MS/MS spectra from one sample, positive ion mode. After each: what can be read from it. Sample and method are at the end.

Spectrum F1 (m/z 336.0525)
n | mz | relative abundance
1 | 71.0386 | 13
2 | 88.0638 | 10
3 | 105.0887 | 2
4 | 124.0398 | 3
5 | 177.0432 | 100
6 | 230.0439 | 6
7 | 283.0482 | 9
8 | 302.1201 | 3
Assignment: Reads as metal adduct ion. It comes off at 21 s.

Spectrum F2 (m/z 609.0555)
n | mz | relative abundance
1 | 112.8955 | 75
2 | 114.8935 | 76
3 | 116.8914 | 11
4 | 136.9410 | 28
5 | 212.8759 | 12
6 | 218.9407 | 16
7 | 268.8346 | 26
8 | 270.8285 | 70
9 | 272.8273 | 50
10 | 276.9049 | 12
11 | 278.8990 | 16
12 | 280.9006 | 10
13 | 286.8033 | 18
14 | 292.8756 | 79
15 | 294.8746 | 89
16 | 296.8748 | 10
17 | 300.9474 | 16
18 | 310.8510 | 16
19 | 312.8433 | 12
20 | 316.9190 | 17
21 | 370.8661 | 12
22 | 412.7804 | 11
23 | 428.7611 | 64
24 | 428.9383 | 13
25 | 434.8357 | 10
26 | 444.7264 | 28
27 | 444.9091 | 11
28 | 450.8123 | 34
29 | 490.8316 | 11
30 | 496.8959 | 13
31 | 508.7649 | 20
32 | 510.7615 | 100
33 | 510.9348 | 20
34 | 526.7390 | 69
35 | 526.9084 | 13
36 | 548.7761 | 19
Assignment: Reads as inorganic or metal-containing ion. It comes off at 23 s.

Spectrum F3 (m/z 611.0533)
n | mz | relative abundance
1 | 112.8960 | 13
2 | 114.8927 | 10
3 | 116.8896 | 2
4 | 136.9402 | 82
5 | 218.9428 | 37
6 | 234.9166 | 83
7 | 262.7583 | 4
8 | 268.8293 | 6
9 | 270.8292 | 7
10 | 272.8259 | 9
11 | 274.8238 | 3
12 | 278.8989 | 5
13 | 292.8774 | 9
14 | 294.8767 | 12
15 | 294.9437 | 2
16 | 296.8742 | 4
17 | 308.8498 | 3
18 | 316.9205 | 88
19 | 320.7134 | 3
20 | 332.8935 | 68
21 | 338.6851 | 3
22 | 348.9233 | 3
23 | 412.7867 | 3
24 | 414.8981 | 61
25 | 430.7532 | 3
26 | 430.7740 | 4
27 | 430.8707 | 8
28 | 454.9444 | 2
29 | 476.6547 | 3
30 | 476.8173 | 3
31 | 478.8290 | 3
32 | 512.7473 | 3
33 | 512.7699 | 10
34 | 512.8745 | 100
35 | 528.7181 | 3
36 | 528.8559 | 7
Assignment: Reads as inorganic or metal-containing ion. It comes off at 23 s.

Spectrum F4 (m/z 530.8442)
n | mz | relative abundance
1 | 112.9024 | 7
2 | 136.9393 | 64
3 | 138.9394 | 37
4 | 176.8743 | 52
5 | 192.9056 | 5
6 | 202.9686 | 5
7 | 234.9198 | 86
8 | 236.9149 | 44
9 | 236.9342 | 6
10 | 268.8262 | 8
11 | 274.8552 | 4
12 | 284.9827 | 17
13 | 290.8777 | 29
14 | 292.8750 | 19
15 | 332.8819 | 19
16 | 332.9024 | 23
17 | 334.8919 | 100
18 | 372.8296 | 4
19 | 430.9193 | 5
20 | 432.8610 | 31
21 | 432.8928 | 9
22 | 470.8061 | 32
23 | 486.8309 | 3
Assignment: Reads as inorganic or metal-containing ion. It comes off at 28 s.

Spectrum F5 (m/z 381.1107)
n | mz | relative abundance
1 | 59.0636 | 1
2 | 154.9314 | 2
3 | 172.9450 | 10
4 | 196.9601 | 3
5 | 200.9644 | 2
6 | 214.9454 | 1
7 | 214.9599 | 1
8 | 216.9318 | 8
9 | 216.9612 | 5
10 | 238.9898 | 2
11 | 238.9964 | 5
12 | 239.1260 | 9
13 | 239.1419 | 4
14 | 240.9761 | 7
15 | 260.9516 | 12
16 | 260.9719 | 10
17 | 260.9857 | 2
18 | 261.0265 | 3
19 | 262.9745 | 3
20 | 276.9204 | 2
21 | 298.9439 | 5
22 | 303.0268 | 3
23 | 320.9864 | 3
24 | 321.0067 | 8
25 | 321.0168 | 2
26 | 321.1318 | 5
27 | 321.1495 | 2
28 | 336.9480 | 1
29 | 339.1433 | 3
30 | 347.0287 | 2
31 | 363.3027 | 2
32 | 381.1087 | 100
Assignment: Best ion formula, uncertain: C20H22KO5+. This ion alone may not settle the call. It comes off at 60 s.

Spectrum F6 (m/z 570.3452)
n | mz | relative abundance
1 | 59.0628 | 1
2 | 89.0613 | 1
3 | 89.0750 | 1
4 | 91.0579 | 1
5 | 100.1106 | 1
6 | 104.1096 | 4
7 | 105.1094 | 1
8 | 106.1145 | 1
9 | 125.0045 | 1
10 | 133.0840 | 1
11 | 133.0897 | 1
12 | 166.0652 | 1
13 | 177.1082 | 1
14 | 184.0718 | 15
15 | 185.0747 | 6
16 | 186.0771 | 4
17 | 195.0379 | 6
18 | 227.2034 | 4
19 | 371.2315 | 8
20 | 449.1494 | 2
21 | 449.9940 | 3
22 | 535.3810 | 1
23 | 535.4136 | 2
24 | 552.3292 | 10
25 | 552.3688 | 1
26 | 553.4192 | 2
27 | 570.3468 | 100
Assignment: Best ion formula, uncertain: C30H51NO7P+. What was isolated is the M+2 isotope of that ion. It comes off at 74 s.

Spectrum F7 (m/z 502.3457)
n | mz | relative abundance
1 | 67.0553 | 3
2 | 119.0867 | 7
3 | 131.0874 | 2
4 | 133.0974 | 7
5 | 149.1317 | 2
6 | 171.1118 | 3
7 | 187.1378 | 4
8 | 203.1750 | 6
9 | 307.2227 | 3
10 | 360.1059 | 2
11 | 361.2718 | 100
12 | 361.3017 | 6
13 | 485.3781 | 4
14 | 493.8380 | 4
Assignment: By mass alone: 133.0974 C5H13N2O2+, 119.0867 C9H11+. It comes off at 76 s.

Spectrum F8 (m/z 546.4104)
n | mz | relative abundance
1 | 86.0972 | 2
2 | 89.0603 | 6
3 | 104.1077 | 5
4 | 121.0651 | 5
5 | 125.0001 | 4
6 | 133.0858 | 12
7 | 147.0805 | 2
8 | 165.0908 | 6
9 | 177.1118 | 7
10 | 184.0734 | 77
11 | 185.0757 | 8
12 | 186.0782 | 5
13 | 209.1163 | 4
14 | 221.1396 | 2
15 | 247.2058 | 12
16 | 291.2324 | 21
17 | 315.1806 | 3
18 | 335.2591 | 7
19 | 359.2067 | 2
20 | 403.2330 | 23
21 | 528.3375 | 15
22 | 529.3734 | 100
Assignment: By mass alone: 104.1077 C5H14NO+, 89.0603 C4H9O2+. It comes off at 87 s.

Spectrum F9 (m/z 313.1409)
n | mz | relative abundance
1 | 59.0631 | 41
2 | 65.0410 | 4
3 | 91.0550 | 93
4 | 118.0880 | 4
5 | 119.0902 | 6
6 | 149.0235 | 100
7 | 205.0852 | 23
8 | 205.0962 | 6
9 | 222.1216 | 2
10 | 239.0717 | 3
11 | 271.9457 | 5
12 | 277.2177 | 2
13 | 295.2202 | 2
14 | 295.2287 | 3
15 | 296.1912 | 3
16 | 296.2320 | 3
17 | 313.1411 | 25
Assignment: Best ion formula, uncertain: C19H21O4+. This spectrum alone may not be enough to confirm it. It comes off at 132 s.
Candidates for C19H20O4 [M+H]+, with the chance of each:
Benzyl butyl phthalate, CCCCOC(=O)c1ccccc1C(=O)OCc1ccccc1 (0.48)
none of these (0.52)
Peaks:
313.1411 C19H21O4+ precursor
149.0235 C8H5O3+
91.0550 C7H7+

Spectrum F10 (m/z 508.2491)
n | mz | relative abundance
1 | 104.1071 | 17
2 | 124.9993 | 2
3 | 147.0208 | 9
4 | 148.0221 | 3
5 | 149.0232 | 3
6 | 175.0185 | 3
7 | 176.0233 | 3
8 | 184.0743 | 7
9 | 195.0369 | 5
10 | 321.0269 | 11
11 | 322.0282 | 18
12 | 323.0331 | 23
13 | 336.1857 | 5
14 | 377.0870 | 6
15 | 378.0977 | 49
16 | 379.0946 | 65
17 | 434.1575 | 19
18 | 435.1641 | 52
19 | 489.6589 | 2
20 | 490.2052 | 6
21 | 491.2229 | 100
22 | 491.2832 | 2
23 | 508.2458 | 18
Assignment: Best ion formula, uncertain: C23H42NO7P2+. What was isolated is the M+2 isotope of that ion. It comes off at 134 s.

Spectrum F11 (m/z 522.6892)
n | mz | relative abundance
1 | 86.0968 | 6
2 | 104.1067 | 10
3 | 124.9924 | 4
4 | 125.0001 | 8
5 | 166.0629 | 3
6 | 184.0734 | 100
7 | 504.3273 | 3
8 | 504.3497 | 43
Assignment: By mass alone: 104.1067 C5H14NO+, 86.0968 C5H12N+. It comes off at 146 s.

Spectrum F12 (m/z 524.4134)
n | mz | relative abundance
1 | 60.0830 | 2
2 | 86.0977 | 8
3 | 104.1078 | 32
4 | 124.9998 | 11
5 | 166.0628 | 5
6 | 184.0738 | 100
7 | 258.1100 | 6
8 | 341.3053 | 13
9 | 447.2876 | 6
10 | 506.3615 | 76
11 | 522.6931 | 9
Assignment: By mass alone: 104.1078 C5H14NO+, 86.0977 C5H12N+. Possible markers: 104.1078 (choline). It comes off at 147 s.

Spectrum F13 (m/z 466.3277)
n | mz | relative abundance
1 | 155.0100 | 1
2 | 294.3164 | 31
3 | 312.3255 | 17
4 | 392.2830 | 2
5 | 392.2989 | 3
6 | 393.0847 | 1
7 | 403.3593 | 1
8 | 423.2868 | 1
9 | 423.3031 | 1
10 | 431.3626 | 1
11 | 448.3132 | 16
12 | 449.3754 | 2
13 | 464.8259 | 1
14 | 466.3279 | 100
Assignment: Probably LPE O-18:1, C23H48NO6P, as [M+H]+. A better scan would help confirm this. It comes off at 177 s.
Peaks:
466.3279 C23H49NO6P+ precursor
312.3255 C20H42NO+
294.3164 C20H40N+

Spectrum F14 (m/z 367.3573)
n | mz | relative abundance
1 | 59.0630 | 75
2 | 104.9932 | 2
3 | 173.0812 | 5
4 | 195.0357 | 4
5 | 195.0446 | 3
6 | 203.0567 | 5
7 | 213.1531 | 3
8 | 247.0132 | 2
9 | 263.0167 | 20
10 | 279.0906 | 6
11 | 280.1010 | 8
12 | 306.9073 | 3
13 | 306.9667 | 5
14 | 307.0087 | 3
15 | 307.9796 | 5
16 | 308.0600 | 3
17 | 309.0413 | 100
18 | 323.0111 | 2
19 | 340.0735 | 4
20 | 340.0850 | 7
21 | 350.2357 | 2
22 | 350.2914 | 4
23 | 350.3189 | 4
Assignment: Best ion formula, uncertain: C24H47O2+. Some main peaks are unassigned, so the spectrum may be mixed. It comes off at 219 s.

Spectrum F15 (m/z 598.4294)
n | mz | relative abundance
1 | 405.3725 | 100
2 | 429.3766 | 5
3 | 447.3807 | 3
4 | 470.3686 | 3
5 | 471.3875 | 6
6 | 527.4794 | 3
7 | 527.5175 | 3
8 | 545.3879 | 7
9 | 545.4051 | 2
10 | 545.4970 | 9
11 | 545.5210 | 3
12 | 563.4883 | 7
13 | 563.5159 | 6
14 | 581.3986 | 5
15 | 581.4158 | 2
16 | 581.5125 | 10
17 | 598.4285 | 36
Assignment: Likely formula C33H56O8 ([M+NH4]+, ion C33H60NO8+). A better scan would help confirm this. It comes off at 237 s.
Candidates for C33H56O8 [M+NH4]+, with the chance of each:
CCCCCCCCCCCCCCCCCCCCCc1cc(O)cc(OC2OC(C(=O)O)C(O)C(O)C2O)c1 (in silico) (0.17)
none of these (0.83)
Peaks:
598.4285 C33H60NO8+ precursor
545.3879 C33H53O6+ (loss of 2 H2O + NH3)
471.3875 C31H51O3+
429.3766 C29H49O2+
405.3725 C27H49O2+

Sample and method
Species: Homo sapiens
Treatment: electroconvulsive therapy
Material: blood plasma
Clinical group: treatment-resistant depression
Method: QTOF positive mode
Time: about 3 weeks, before tenth ECT
Data set: Metabolomics Workbench ST000775 - GNPS - Michigan Biomarkers for Refractory Depression (Bluebird) metabolomics pilot study
